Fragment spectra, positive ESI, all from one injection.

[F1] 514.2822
strong (>30%): 70.064 [C4H8N+] 229.154 [C11H21N2O3+]
medium (5-30%): 110.070 [C5H8N3+] 155.080 [C7H11N2O2+] 173.091 [C7H13N2O3+] 215.138 [C10H19N2O3+] 270.143 [C12H20N3O4+]
Annotation: Ion formula C23H40N5O8+; adduct and structure open. A better scan would help confirm this. Observed at 254 s.

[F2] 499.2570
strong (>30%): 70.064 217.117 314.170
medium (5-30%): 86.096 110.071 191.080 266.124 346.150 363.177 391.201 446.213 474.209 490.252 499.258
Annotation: Small ions: 86.096 C5H12N+, 70.064 C4H8N+. Commonly read as 70.064 (proline immonium), though other structures fit. No formula scored well. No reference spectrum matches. Observed at 249 s.

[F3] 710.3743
strong (>30%): 710.374 [C29H56N7O11S+ (precursor)]
medium (5-30%): 72.080 [C4H10N+] 89.107 [C4H13N2+] 104.052 [C4H10NS+] 131.081 [C5H11N2O2+] 220.147 [C9H22N3OS+] 307.179 438.201 [C16H32N5O7S+] 491.234
weak (<5%): 191.084 203.120 [C9H19N2OS+] 213.122 [C10H17N2O3+] 244.093 298.176 386.192 404.200 473.225 708.427
Annotation: Tentative composition C29H56N7O11S+. A better scan would help confirm this. Observed at 274 s.

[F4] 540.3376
strong (>30%): 70.064 [C4H8N+] 183.148 [C10H19N2O+] 211.143 [C11H19N2O2+] 540.338 [C26H46N5O7+ (precursor)]
medium (5-30%): 86.096 [C5H12N+] 98.059 [C5H8NO+] 126.054 [C6H8NO2+] 195.112 [C10H15N2O2+] 215.138 [C10H19N2O3+] 233.149 [C10H21N2O4+] 308.196 [C16H26N3O3+] 330.202 427.254
weak (<5%): 143.117 [C7H15N2O+] 167.118 [C9H15N2O+] 312.192 [C15H26N3O4+]
Annotation: [M+H]+ of C26H45N5O7; a weak lead is CCC(C)C(N)C(=O)N1CCCC1C(=O)N1CCCC1C(=O)NC(CC(C)C)C(=O)NC(C(=O)O)C(C)O or something close to it. Likely class: Polypeptides. Observed at 266 s.
Possible structures for C26H45N5O7 [M+H]+ (probability): 28% CCC(C)C(N)C(=O)N1CCCC1C(=O)N1CCCC1C(=O)NC(CC(C)C)C(=O)NC(C(=O)O)C(C)O; 3% CCC(C)C(N)C(=O)N1CCCC1C(=O)N1CCCC1C(=O)NC(C(=O)NC(C(=O)O)C(C)O)C(C)CC (in silico); 3% CC(C)CC(N)C(=O)N1CCCC1C(=O)N1CCCC1C(=O)NC(CC(C)C)C(=O)NC(C(=O)O)C(C)O (in silico); 66% other

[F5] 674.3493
strong (>30%): 70.064 [C4H8N+] 674.349 [C32H48N7O9+ (precursor)]
medium (5-30%): 120.080 [C8H10N+] 126.054 [C6H8NO2+] 198.123 [C9H16N3O2+] 217.133 [C13H17N2O+] 226.118 [C10H16N3O3+] 245.128 [C14H17N2O2+] 323.171 430.228 527.281
weak (<5%): 115.086 [C5H11N2O+] 195.111 [C10H15N2O2+] 313.150 333.176 410.205 428.214 459.258
Annotation: [M+H]+ of C32H47N7O9; probably CC(C)C(NC(=O)C(CO)NC(=O)C(CCC(N)=O)NC(=O)C1CCCN1C(=O)C1CCCN1C(=O)C(N)Cc1ccccc1)C(=O)O or a near isomer. Likely class: Polypeptides. Observed at 266 s.
Possible structures for C32H47N7O9 [M+H]+ (probability): 76% CC(C)C(NC(=O)C(CO)NC(=O)C(CCC(N)=O)NC(=O)C1CCCN1C(=O)C1CCCN1C(=O)C(N)Cc1ccccc1)C(=O)O; 24% other

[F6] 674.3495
strong (>30%): 70.064 [C4H8N+] 217.132 [C13H17N2O+] 674.348 [C32H48N7O9+ (precursor)]
medium (5-30%): 120.080 [C8H10N+] 198.123 [C9H16N3O2+] 226.118 [C10H16N3O3+] 245.128 [C14H17N2O2+] 323.170 430.228 527.281
weak (<5%): 101.070 [C4H9N2O+] 115.086 [C5H11N2O+] 126.054 [C6H8NO2+] 195.112 [C10H15N2O2+] 313.150 315.165 333.176 413.204
Annotation: [M+H]+ of C32H47N7O9; probably CC(C)C(NC(=O)C(CO)NC(=O)C(CCC(N)=O)NC(=O)C1CCCN1C(=O)C1CCCN1C(=O)C(N)Cc1ccccc1)C(=O)O or a near isomer. Observed at 251 s.
Possible structures for C32H47N7O9 [M+H]+ (probability): 76% CC(C)C(NC(=O)C(CO)NC(=O)C(CCC(N)=O)NC(=O)C1CCCN1C(=O)C1CCCN1C(=O)C(N)Cc1ccccc1)C(=O)O; 24% other

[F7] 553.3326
strong (>30%): 70.065 [C4H8N+] 229.154 [C11H21N2O3+] 326.206 553.332 [C26H45N6O7+ (precursor)]
medium (5-30%): 86.096 [C5H12N+] 126.054 [C6H8NO2+] 183.148 [C10H19N2O+] 200.139 [C9H18N3O2+] 211.144 [C11H19N2O2+] 245.113
weak (<5%): 156.077 [C6H10N3O2+]
Annotation: [M+H]+ of C26H44N6O7; a weak lead is CCC(C)C(NC(=O)C(N)CC(N)=O)C(=O)N1CCCC1C(=O)N1CCCC1C(=O)NC(CC(C)C)C(=O)O or something close to it. A better scan would help confirm this. Observed at 257 s.
Possible structures for C26H44N6O7 [M+H]+ (probability): 28% CCC(C)C(NC(=O)C(N)CC(N)=O)C(=O)N1CCCC1C(=O)N1CCCC1C(=O)NC(CC(C)C)C(=O)O; 8% CCC(C)C(NC(=O)C1CCCN1C(=O)C1CCCN1C(=O)C(NC(=O)C(N)CC(N)=O)C(C)CC)C(=O)O (in silico); 64% other

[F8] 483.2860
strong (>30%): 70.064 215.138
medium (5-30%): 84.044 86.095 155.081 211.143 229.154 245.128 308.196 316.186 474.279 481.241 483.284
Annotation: Small ions: 86.095 C5H12N+, 70.064 C4H8N+. Commonly read as 86.095 (leucine or isoleucine immonium), 70.064 (proline immonium), though other structures fit. Ranked ion formulas (unconfirmed): C28H39N2O5+ (score 0.11, explains 86%). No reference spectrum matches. Observed at 255 s.

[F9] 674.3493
strong (>30%): 674.349 [C32H48N7O9+ (precursor)]
medium (5-30%): 70.064 [C4H8N+] 120.080 [C8H10N+] 126.054 [C6H8NO2+] 198.123 [C9H16N3O2+] 217.132 [C13H17N2O+] 226.118 [C10H16N3O3+] 245.127 [C14H17N2O2+] 323.170 430.229 527.281
weak (<5%): 101.070 [C4H9N2O+] 115.086 [C5H11N2O+] 195.112 [C10H15N2O2+] 313.150 315.166 333.174 410.202
Annotation: [M+H]+ of C32H47N7O9; probably CC(C)C(NC(=O)C(CO)NC(=O)C(CCC(N)=O)NC(=O)C1CCCN1C(=O)C1CCCN1C(=O)C(N)Cc1ccccc1)C(=O)O or a near isomer. Likely class: Polypeptides. Observed at 265 s.
Possible structures for C32H47N7O9 [M+H]+ (probability): 76% CC(C)C(NC(=O)C(CO)NC(=O)C(CCC(N)=O)NC(=O)C1CCCN1C(=O)C1CCCN1C(=O)C(N)Cc1ccccc1)C(=O)O; 24% other

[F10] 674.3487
strong (>30%): 70.064 [C4H8N+] 674.349 [C32H48N7O9+ (precursor)]
medium (5-30%): 120.080 [C8H10N+] 126.054 [C6H8NO2+] 198.123 [C9H16N3O2+] 217.133 [C13H17N2O+] 226.117 [C10H16N3O3+] 245.127 [C14H17N2O2+] 313.150 323.170 430.228 527.281
weak (<5%): 98.059 [C5H8NO+] 115.086 [C5H11N2O+] 195.112 [C10H15N2O2+] 315.166 333.177 413.202
Annotation: [M+H]+ of C32H47N7O9; probably CC(C)C(NC(=O)C(CO)NC(=O)C(CCC(N)=O)NC(=O)C1CCCN1C(=O)C1CCCN1C(=O)C(N)Cc1ccccc1)C(=O)O or a near isomer. Likely class: Polypeptides. Observed at 250 s.
Possible structures for C32H47N7O9 [M+H]+ (probability): 76% CC(C)C(NC(=O)C(CO)NC(=O)C(CCC(N)=O)NC(=O)C1CCCN1C(=O)C1CCCN1C(=O)C(N)Cc1ccccc1)C(=O)O; 24% other

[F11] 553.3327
strong (>30%): 229.154 [C11H21N2O3+] 326.206
medium (5-30%): 70.065 [C4H8N+] 86.096 [C5H12N+] 126.054 [C6H8NO2+] 156.077 [C6H10N3O2+] 183.148 [C10H19N2O+] 200.139 [C9H18N3O2+] 230.157 245.113 551.815 553.332 [C26H45N6O7+ (precursor)]
weak (<5%): 110.071 [C5H8N3+]
Annotation: Likely formula C26H44N6O7 ([M+H]+, ion C26H45N6O7+). Likely class: Polypeptides. A better scan would help confirm this. Observed at 271 s.

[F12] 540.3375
strong (>30%): 70.064 [C4H8N+] 183.148 [C10H19N2O+] 211.143 [C11H19N2O2+] 540.337 [C26H46N5O7+ (precursor)]
medium (5-30%): 86.096 [C5H12N+] 98.059 [C5H8NO+] 126.054 [C6H8NO2+] 195.112 [C10H15N2O2+] 215.138 [C10H19N2O3+] 233.148 [C10H21N2O4+] 308.195 330.201 427.253
weak (<5%): 136.075 [C8H10NO+] 312.191 [C15H26N3O4+]
Annotation: [M+H]+ of C26H45N5O7; a weak lead is CCC(C)C(N)C(=O)N1CCCC1C(=O)N1CCCC1C(=O)NC(CC(C)C)C(=O)NC(C(=O)O)C(C)O or something close to it. Observed at 251 s.
Possible structures for C26H45N5O7 [M+H]+ (probability): 28% CCC(C)C(N)C(=O)N1CCCC1C(=O)N1CCCC1C(=O)NC(CC(C)C)C(=O)NC(C(=O)O)C(C)O; 3% CCC(C)C(N)C(=O)N1CCCC1C(=O)N1CCCC1C(=O)NC(C(=O)NC(C(=O)O)C(C)O)C(C)CC (in silico); 3% CC(C)CC(N)C(=O)N1CCCC1C(=O)N1CCCC1C(=O)NC(CC(C)C)C(=O)NC(C(=O)O)C(C)O (in silico); 66% other

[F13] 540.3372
strong (>30%): 70.064 [C4H8N+] 183.148 [C10H19N2O+] 211.143 [C11H19N2O2+] 540.337 [C26H46N5O7+ (precursor)]
medium (5-30%): 86.096 [C5H12N+] 98.059 [C5H8NO+] 126.054 [C6H8NO2+] 195.112 [C10H15N2O2+] 215.138 [C10H19N2O3+] 233.149 [C10H21N2O4+] 308.196 [C16H26N3O3+] 330.201 427.254
weak (<5%): 167.117 [C9H15N2O+] 312.190 [C15H26N3O4+] 326.206 [C16H28N3O4+] 421.279 [C22H37N4O4+]
Annotation: [M+H]+ of C26H45N5O7; a weak lead is CCC(C)C(N)C(=O)N1CCCC1C(=O)N1CCCC1C(=O)NC(CC(C)C)C(=O)NC(C(=O)O)C(C)O or something close to it. Likely class: Polypeptides. Observed at 263 s.
Possible structures for C26H45N5O7 [M+H]+ (probability): 28% CCC(C)C(N)C(=O)N1CCCC1C(=O)N1CCCC1C(=O)NC(CC(C)C)C(=O)NC(C(=O)O)C(C)O; 3% CCC(C)C(N)C(=O)N1CCCC1C(=O)N1CCCC1C(=O)NC(C(=O)NC(C(=O)O)C(C)O)C(C)CC (in silico); 3% CC(C)CC(N)C(=O)N1CCCC1C(=O)N1CCCC1C(=O)NC(CC(C)C)C(=O)NC(C(=O)O)C(C)O (in silico); 66% other

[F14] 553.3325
strong (>30%): 70.065 [C4H8N+] 229.154 [C11H21N2O3+] 326.206
medium (5-30%): 86.096 [C5H12N+] 110.071 [C5H8N3+] 126.054 [C6H8NO2+] 156.076 [C6H10N3O2+] 183.149 [C10H19N2O+] 200.139 [C9H18N3O2+] 245.112 551.815 553.332 [C26H45N6O7+ (precursor)]
Annotation: Likely formula C26H44N6O7 ([M+H]+, ion C26H45N6O7+). Likely class: Polypeptides. A better scan would help confirm this. Observed at 268 s.

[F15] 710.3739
strong (>30%): 710.374 [C29H56N7O11S+ (precursor)]
medium (5-30%): 86.060 [C4H8NO+] 104.052 [C4H10NS+] 131.080 [C5H11N2O2+] 220.147 [C9H22N3OS+] 307.179 438.201 491.233 708.424
weak (<5%): 155.081 [C7H11N2O2+] 191.084 203.121 [C9H19N2OS+] 213.122 [C10H17N2O3+] 227.066 244.093 273.179 386.192 404.201
Annotation: Tentative composition C29H56N7O11S+. A better scan would help confirm this. Observed at 276 s.

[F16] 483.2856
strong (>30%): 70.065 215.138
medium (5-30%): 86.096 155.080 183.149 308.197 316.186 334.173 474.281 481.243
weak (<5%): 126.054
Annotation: Small ions: 86.096 C5H12N+, 70.065 C4H8N+. Commonly read as 70.065 (proline immonium), though other structures fit. Ranked ion formulas (unconfirmed): C28H39N2O5+ (score 0.13, explains 86%). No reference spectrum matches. Observed at 271 s.

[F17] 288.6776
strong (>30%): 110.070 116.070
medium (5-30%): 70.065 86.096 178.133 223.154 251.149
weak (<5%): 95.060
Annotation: Small ions: 86.096 C5H12N+, 70.065 C4H8N+. Commonly read as 86.096 (leucine or isoleucine immonium), 70.065 (proline immonium), though other structures fit. No formula scored well. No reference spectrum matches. Observed at 256 s.

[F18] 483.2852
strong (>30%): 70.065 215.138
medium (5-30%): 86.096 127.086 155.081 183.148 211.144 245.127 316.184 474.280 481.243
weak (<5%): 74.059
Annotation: Small ions: 86.096 C5H12N+, 70.065 C4H8N+. Commonly read as 70.065 (proline immonium), though other structures fit. Ranked ion formulas (unconfirmed): C28H39N2O5+ (score 0.11, explains 85%). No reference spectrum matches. Observed at 254 s.

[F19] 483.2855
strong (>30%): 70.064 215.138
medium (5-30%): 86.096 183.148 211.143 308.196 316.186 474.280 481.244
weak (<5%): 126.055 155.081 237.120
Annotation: Small ions: 86.096 C5H12N+, 70.064 C4H8N+. Commonly read as 70.064 (proline immonium), though other structures fit. Ranked ion formulas (unconfirmed): C28H39N2O5+ (score 0.15, explains 85%). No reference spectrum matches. Observed at 269 s.

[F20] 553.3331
strong (>30%): 70.064 [C4H8N+] 229.154 [C11H21N2O3+] 326.206 [C16H28N3O4+] 553.332 [C26H45N6O7+ (precursor)]
medium (5-30%): 86.096 [C5H12N+] 126.055 [C6H8NO2+] 183.148 [C10H19N2O+] 200.139 [C9H18N3O2+] 211.143 [C11H19N2O2+] 245.114 360.190
weak (<5%): 156.075 [C6H10N3O2+]
Annotation: Likely formula C26H44N6O7 ([M+H]+, ion C26H45N6O7+). Likely class: Polypeptides. A better scan would help confirm this. Observed at 255 s.

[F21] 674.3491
strong (>30%): 70.064 [C4H8N+] 674.349 [C32H48N7O9+ (precursor)]
medium (5-30%): 120.080 [C8H10N+] 198.123 [C9H16N3O2+] 217.133 [C13H17N2O+] 226.118 [C10H16N3O3+] 245.127 [C14H17N2O2+] 323.171 430.229 527.281
weak (<5%): 101.070 [C4H9N2O+] 115.086 [C5H11N2O+] 126.054 [C6H8NO2+] 195.112 [C10H15N2O2+] 313.149 315.165 333.176 413.201
Annotation: [M+H]+ of C32H47N7O9; probably CC(C)C(NC(=O)C(CO)NC(=O)C(CCC(N)=O)NC(=O)C1CCCN1C(=O)C1CCCN1C(=O)C(N)Cc1ccccc1)C(=O)O or a near isomer. Likely class: Polypeptides. Observed at 263 s.
Possible structures for C32H47N7O9 [M+H]+ (probability): 76% CC(C)C(NC(=O)C(CO)NC(=O)C(CCC(N)=O)NC(=O)C1CCCN1C(=O)C1CCCN1C(=O)C(N)Cc1ccccc1)C(=O)O; 24% other

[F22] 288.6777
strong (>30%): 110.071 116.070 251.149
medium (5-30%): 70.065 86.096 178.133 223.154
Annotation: Small ions: 86.096 C5H12N+, 70.065 C4H8N+. Commonly read as 86.096 (leucine or isoleucine immonium), 70.065 (proline immonium), though other structures fit. No formula scored well. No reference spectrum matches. Observed at 257 s.

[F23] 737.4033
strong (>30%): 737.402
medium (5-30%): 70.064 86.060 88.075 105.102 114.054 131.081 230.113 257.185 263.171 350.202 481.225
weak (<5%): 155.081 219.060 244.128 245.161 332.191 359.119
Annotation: Small ions: 105.102 C4H13N2O+, 88.075 C4H10NO+, 86.060 C4H8NO+, 70.064 C4H8N+. Commonly read as 70.064 (proline immonium), though other structures fit. No formula scored well. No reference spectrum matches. Observed at 275 s.

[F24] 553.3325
strong (>30%): 70.064 [C4H8N+] 229.154 [C11H21N2O3+] 326.206 553.332 [C26H45N6O7+ (precursor)]
medium (5-30%): 86.096 [C5H12N+] 110.071 [C5H8N3+] 126.054 [C6H8NO2+] 183.149 [C10H19N2O+] 200.139 [C9H18N3O2+] 245.114 551.814
weak (<5%): 156.076 [C6H10N3O2+]
Annotation: [M+H]+ of C26H44N6O7; a weak lead is CCC(C)C(NC(=O)C(N)CC(N)=O)C(=O)N1CCCC1C(=O)N1CCCC1C(=O)NC(CC(C)C)C(=O)O or something close to it. A better scan would help confirm this. Observed at 258 s.
Possible structures for C26H44N6O7 [M+H]+ (probability): 28% CCC(C)C(NC(=O)C(N)CC(N)=O)C(=O)N1CCCC1C(=O)N1CCCC1C(=O)NC(CC(C)C)C(=O)O; 8% CCC(C)C(NC(=O)C1CCCN1C(=O)C1CCCN1C(=O)C(NC(=O)C(N)CC(N)=O)C(C)CC)C(=O)O (in silico); 64% other

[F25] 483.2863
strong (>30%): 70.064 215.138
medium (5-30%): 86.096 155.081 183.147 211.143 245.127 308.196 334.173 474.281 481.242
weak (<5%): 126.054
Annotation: Small ions: 86.096 C5H12N+, 70.064 C4H8N+. Commonly read as 70.064 (proline immonium), though other structures fit. No formula scored well. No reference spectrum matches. Observed at 268 s.

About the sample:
Sample origin: Burkholderia cenocepacia
Mass spectrometer: impact II
Sample: dose: 30 uM; medium: LB; strain: K56-2; extract: C18 solid-phase extraction; time: 48 h
Study: Burkholderia trimethoprim SCFM2vsLB
MassIVE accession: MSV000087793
